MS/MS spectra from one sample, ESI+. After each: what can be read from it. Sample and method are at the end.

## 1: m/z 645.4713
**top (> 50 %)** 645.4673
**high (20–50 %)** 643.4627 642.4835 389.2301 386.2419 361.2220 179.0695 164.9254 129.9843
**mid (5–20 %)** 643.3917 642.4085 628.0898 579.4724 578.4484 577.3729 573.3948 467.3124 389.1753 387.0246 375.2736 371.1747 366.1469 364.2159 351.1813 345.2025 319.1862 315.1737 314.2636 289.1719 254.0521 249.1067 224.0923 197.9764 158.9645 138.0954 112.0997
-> Best ion formula, uncertain: C39H65O7+. Much of the strong signal is not assigned to this ion. It comes off at 8.8 min.

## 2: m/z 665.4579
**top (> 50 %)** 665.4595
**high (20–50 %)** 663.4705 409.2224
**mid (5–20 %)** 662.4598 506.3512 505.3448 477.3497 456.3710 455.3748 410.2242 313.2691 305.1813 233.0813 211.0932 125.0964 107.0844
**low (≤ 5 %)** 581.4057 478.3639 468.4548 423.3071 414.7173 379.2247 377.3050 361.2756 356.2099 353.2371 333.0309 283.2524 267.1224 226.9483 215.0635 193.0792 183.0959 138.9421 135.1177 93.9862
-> Low-mass fragments fit 135.1177 C10H15+, 125.0964 C8H13O+. It comes off at 7.7 min.

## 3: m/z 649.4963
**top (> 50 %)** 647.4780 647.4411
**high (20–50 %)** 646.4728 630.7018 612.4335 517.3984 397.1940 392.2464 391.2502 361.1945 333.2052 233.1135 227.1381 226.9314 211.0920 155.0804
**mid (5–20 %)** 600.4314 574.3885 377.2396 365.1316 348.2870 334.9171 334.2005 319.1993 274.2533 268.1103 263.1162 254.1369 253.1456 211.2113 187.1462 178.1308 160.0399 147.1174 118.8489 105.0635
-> Low-mass fragments fit 147.1174 C11H15+. It comes off at 8.3 min.

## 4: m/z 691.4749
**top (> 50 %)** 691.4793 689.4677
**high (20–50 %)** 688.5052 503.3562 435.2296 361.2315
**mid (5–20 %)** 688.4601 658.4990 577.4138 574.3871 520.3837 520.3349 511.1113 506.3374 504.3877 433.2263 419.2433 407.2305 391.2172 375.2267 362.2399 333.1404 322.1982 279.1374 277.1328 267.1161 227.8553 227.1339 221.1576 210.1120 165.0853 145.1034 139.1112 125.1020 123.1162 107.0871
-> Low-mass fragments fit 123.1162 C9H15+. It comes off at 8.0 min.

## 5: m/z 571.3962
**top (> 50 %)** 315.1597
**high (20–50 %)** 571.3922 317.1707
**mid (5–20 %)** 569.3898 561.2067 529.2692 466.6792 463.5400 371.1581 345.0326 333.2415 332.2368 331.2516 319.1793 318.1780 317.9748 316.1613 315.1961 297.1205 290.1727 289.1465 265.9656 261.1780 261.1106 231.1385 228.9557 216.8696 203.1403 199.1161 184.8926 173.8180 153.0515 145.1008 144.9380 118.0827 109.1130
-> Best ion formula, uncertain: C33H56NaO6+. It comes off at 8.5 min.

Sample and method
Source given for the study: Homo sapiens
Acquired on: maXis
Study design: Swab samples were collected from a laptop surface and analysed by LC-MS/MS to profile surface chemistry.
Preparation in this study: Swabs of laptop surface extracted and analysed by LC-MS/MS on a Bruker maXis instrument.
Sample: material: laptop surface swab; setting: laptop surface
Study: laptop v3
Keywords: Laptop
